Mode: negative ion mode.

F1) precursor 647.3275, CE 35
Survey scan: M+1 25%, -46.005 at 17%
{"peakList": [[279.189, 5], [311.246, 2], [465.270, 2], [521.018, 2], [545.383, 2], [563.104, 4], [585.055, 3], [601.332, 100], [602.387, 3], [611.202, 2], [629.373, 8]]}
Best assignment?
Ranked ion formulas (unconfirmed): C35H53O7P2- (score 0.18, explains 47%). RT 4659 s.

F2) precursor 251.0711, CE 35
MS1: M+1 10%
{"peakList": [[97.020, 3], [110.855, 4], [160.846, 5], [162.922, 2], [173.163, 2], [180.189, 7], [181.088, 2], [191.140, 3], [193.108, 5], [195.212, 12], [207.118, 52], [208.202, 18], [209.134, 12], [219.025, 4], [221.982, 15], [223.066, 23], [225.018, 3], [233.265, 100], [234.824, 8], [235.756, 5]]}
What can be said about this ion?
Ion formula C16H11O3-; adduct and structure open. A better scan would help confirm this. RT 4659 s.

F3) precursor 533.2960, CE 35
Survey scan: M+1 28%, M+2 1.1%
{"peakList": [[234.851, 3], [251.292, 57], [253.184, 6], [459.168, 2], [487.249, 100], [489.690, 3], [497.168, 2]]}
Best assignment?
Ion formula C26H45O11-; adduct and structure open. A better scan would help confirm this. Much of the strong signal is not assigned to this ion. RT 4662 s.

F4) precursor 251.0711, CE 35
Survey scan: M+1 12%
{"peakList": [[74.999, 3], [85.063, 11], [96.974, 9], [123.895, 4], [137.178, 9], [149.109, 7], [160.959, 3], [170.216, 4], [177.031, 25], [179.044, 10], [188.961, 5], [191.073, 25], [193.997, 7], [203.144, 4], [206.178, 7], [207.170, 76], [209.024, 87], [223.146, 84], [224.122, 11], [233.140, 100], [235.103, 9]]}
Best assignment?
Ion formula C16H11O3-; adduct and structure open. A better scan would help confirm this. RT 4662 s.

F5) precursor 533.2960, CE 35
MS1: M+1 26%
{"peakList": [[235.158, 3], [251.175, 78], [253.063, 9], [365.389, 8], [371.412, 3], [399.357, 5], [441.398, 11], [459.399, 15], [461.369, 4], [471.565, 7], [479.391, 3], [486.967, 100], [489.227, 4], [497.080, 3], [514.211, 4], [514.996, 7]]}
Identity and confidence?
Ion formula C26H45O11-; adduct and structure open. A better scan would help confirm this. Much of the strong signal is not assigned to this ion. RT 4664 s.

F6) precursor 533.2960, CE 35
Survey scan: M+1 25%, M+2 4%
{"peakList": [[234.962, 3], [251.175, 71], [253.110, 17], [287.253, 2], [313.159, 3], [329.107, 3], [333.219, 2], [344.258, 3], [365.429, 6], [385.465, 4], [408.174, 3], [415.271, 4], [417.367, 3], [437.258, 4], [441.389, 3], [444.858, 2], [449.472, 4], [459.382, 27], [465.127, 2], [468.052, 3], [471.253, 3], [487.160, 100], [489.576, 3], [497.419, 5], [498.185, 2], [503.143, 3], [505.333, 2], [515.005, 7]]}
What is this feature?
Ion formula C26H45O11-; adduct and structure open. A better scan would help confirm this. Much of the strong signal is not assigned to this ion. RT 4667 s.

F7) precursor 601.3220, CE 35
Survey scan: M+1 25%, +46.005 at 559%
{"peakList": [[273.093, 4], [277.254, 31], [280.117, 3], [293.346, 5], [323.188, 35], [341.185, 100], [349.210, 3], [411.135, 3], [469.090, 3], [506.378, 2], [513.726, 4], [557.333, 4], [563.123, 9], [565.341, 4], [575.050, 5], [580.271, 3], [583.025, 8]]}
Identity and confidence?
Ranked ion formulas (unconfirmed): C24H50N4O11P- (score 0.51, explains 58%). Assuming C24H50N4O11P-: peaks explained: 557.333 C23H50N4O9P-, 341.185 C13H30N2O6P-. RT 4669 s.

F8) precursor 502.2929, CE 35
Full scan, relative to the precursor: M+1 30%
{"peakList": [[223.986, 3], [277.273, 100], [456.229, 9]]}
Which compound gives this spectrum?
Unassigned. RT 4688 s.

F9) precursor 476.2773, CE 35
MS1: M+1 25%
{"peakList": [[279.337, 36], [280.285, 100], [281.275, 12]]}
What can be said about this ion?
Ion formula C23H43NO7P-; adduct and structure open. A better scan would help confirm this. RT 4701 s.

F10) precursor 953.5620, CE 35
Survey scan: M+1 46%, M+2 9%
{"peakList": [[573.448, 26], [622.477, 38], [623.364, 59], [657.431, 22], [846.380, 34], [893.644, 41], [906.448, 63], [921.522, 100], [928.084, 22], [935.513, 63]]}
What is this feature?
Ion formula probably C46H87N2O14P2-. Another ion of the same compound would help confirm this. RT 4703 s.

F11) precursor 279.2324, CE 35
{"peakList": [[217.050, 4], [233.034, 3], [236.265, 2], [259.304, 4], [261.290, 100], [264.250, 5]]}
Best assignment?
Ion formula probably C18H31O2-. Much of the strong signal is not assigned to this ion. RT 4704 s.

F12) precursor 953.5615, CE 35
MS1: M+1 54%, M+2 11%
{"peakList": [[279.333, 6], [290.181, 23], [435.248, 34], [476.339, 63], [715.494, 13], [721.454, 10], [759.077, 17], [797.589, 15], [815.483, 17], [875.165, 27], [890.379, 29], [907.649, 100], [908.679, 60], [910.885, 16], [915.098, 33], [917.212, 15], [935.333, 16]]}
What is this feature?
Ion formula probably C46H87N2O14P2-. Another ion of the same compound would help confirm this. Much of the strong signal is not assigned to this ion. RT 4705 s.

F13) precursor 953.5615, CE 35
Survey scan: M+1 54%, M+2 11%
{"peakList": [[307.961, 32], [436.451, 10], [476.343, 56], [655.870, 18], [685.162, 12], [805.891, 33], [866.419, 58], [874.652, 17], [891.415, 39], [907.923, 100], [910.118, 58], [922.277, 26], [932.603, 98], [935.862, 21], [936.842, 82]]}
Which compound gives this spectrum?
Ion formula probably C46H87N2O14P2-. Another ion of the same compound would help confirm this. Much of the strong signal is not assigned to this ion. RT 4705 s.

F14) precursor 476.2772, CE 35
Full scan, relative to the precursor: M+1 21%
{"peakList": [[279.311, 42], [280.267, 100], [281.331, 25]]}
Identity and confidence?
Ion formula C23H43NO7P-; adduct and structure open. A better scan would help confirm this. Much of the strong signal is not assigned to this ion. RT 4706 s.

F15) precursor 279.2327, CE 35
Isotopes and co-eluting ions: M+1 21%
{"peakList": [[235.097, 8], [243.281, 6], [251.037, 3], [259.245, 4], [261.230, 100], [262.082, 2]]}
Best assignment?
C18H31O2-; most likely C18H32O2 as [M-H]-. No structure assigned. Much of the strong signal is not assigned to this ion. RT 4706 s.

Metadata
Listed for the study as a whole: Petroselinum crispum, blank sample
Acquired on: LTQ-FT (Thermo Fisher Scientific)
Sample: cultivar: Paramount; tissue: shoot; organism: Petroselinum crispum; treatment: cultivation shelf grown, 34S labeled
Title: LC-MS analysis of parsley
Repository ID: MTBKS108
